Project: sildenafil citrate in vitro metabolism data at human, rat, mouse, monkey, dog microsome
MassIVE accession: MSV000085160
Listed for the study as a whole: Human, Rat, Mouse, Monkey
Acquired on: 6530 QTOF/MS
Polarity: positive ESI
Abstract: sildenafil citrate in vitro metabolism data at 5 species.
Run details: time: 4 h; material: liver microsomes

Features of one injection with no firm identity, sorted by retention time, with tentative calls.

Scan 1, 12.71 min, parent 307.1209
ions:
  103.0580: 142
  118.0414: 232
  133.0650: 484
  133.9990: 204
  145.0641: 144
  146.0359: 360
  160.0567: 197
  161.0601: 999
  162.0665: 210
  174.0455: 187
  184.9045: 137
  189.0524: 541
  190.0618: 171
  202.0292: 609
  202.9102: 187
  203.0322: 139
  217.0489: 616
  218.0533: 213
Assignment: Fragments with one fitting formula: 162.0665 C8H8N3O+, 133.0650 C9H9O+. No formula scored well. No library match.

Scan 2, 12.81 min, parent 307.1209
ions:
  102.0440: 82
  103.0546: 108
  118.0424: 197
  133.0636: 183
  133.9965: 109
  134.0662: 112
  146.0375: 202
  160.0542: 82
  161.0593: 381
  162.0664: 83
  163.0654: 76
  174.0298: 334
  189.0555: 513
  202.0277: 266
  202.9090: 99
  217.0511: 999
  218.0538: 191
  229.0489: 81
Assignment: Fragments with one fitting formula: 162.0664 C8H8N3O+, 103.0546 C8H7+. No formula scored well. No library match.

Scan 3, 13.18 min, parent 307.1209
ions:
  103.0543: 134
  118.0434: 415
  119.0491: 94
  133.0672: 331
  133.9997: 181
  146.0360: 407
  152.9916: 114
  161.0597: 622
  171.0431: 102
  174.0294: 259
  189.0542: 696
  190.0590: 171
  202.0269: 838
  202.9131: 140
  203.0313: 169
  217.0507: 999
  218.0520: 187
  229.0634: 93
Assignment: Fragments with one fitting formula: 103.0543 C8H7+. No formula scored well. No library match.

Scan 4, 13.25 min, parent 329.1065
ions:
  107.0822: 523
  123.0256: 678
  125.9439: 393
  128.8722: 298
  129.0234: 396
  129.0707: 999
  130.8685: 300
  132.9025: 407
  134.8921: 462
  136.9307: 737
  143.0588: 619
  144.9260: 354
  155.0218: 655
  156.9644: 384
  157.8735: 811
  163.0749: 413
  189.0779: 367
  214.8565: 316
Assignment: Fragments with one fitting formula: 129.0707 C10H9+, 107.0822 C3H11N2O2+. No formula scored well. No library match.

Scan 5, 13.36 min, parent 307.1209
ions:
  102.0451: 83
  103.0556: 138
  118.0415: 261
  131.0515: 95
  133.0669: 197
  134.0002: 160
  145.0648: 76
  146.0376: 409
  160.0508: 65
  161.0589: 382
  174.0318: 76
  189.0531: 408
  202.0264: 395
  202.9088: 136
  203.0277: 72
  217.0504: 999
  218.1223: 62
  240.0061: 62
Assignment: Fragments with one fitting formula: 160.0508 C8H6N3O+. No formula scored well. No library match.

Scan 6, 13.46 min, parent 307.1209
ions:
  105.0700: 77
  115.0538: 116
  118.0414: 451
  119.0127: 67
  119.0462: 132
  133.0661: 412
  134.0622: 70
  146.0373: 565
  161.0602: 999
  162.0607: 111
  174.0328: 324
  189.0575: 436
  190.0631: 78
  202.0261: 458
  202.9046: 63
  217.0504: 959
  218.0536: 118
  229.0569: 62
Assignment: Fragments with one fitting formula: 105.0700 C8H9+. No formula scored well. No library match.

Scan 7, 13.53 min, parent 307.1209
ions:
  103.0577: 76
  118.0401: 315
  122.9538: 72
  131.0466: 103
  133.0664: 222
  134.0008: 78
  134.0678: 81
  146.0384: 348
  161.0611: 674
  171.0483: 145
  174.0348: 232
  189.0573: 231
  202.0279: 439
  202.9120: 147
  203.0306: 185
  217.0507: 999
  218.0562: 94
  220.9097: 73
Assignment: Mass differences fit C6H10O4 to 161.0611. Fragments with one fitting formula: 118.0401 C6H4N3+. No formula scored well. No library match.

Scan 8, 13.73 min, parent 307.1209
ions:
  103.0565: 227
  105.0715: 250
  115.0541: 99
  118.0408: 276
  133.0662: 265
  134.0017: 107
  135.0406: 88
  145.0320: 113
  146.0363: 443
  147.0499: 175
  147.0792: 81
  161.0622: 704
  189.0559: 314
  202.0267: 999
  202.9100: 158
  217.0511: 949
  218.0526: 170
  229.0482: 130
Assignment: Mass differences fit C6H10O4 to 161.0622. Fragments with one fitting formula: 118.0408 C6H4N3+. No formula scored well. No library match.

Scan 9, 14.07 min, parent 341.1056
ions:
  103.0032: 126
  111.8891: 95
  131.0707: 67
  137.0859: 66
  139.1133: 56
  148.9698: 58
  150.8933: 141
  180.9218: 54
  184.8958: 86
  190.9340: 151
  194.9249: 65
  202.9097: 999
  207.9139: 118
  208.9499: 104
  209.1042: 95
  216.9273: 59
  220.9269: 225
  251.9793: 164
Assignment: Fragments with one fitting formula: 131.0707 C6H11O3+, 103.0032 C3H3O4+. No formula scored well. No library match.

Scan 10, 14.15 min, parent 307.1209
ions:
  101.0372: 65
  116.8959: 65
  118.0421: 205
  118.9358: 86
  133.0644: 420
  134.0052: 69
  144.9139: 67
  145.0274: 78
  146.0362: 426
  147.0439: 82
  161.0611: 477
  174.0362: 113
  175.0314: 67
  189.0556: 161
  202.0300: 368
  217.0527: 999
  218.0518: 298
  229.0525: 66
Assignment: Mass differences fit C6H10O4 to 161.0611. No formula scored well. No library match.

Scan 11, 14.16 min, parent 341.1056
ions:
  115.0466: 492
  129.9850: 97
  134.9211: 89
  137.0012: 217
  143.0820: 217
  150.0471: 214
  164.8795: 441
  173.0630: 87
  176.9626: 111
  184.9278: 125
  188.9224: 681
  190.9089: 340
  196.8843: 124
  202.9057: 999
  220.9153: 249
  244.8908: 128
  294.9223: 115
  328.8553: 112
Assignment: Fragments with one fitting formula: 143.0820 C6H11N2O2+. No formula scored well. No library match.

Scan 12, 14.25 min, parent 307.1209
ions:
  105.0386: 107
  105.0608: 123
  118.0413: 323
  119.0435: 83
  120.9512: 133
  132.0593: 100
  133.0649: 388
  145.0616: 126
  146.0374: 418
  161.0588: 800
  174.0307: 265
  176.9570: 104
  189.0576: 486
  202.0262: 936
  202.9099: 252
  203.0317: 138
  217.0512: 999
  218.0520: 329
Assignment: Fragments with one fitting formula: 133.0649 C9H9O+. No formula scored well. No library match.

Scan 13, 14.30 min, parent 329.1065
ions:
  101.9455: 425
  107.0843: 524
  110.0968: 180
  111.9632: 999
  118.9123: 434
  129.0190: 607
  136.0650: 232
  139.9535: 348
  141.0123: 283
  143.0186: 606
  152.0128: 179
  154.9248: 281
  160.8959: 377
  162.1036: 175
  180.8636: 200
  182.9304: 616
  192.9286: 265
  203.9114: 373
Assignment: Fragments with one fitting formula: 162.1036 C9H12N3+, 129.0190 C5H5O4+, 110.0968 C7H12N+. No formula scored well. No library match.

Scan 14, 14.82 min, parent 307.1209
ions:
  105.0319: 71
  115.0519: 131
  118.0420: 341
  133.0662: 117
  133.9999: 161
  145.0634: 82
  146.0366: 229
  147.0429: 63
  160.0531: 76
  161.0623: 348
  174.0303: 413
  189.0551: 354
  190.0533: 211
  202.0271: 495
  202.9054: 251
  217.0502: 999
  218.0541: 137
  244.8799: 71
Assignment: Mass differences fit C6H10O4 to 161.0623. No formula scored well. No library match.

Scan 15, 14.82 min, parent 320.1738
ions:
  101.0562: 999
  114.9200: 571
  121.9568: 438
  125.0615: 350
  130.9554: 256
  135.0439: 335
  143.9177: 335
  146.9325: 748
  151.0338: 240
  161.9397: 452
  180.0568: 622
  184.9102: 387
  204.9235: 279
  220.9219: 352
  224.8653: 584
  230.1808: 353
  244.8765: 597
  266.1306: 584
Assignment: No formula scored well. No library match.

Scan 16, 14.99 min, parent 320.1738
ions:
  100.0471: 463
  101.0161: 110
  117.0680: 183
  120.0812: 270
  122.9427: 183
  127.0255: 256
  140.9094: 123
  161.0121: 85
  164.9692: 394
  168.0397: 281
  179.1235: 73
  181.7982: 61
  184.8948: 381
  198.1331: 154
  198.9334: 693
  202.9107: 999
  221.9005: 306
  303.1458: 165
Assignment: Mass differences fit NH3 to 303.1458. Fragments with one fitting formula: 120.0812 C8H10N+. No formula scored well. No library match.

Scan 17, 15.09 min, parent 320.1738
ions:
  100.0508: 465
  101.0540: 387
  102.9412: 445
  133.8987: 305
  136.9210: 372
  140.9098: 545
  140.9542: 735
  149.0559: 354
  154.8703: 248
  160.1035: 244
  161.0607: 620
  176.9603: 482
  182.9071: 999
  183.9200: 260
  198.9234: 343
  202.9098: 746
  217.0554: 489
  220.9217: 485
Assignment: Fragments with one fitting formula: 100.0508 C3H6N3O+. No formula scored well. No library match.

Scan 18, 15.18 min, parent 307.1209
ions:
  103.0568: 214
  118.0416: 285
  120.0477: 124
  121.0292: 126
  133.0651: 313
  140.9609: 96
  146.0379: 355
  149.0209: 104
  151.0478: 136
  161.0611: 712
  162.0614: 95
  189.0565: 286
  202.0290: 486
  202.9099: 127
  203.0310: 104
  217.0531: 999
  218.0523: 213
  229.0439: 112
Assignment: Mass differences fit C6H10O4 to 161.0611. Fragments with one fitting formula: 133.0651 C9H9O+. No formula scored well. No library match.

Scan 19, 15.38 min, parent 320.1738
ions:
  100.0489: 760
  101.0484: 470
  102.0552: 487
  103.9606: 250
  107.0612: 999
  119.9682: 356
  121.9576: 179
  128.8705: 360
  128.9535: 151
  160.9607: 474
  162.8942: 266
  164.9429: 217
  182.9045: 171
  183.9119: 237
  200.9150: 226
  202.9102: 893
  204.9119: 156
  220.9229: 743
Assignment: Fragments with one fitting formula: 107.0612 C6H7N2+, 102.0552 C4H8NO2+. No formula scored well. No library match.

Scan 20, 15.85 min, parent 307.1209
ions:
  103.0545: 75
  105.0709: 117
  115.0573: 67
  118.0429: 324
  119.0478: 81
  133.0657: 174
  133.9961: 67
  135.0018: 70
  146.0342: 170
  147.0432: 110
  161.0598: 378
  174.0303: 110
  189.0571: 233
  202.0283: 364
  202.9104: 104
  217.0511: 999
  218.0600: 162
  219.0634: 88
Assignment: Fragments with one fitting formula: 103.0545 C8H7+. No formula scored well. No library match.

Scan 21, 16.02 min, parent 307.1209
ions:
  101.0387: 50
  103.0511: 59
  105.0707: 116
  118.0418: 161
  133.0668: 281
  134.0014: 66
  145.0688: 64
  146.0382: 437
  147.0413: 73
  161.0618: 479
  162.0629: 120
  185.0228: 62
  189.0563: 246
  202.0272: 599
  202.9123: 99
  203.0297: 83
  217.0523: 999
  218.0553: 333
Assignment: Mass differences fit C6H10O4 to 161.0618. Fragments with one fitting formula: 105.0707 C8H9+. No formula scored well. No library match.

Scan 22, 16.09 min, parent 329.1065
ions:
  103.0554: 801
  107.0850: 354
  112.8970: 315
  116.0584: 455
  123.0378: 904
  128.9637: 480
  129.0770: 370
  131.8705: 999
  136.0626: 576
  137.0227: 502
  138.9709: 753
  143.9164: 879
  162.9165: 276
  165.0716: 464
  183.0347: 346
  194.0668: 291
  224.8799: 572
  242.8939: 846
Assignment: No formula scored well. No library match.

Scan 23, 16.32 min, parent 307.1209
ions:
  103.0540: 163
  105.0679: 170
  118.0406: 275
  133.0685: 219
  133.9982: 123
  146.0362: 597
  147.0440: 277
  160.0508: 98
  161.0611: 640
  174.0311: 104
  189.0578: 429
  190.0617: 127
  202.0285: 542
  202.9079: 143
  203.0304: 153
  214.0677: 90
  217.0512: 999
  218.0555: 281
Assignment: Mass differences fit C6H10O4 to 161.0611. Fragments with one fitting formula: 160.0508 C8H6N3O+, 118.0406 C6H4N3+. No formula scored well. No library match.

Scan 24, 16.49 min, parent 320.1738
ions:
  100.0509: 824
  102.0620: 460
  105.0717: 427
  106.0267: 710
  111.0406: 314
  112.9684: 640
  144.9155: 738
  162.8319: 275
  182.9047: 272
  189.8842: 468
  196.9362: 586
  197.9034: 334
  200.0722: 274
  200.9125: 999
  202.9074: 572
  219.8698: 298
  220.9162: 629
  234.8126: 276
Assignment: Fragments with one fitting formula: 100.0509 C3H6N3O+. No formula scored well. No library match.

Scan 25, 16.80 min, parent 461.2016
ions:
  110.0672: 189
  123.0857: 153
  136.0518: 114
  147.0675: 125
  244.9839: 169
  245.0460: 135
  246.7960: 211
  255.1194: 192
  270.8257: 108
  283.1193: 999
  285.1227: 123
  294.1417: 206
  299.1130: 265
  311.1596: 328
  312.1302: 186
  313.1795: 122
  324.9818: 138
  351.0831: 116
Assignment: Fragments with one fitting formula: 147.0675 C7H7N4+. No formula scored well. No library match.
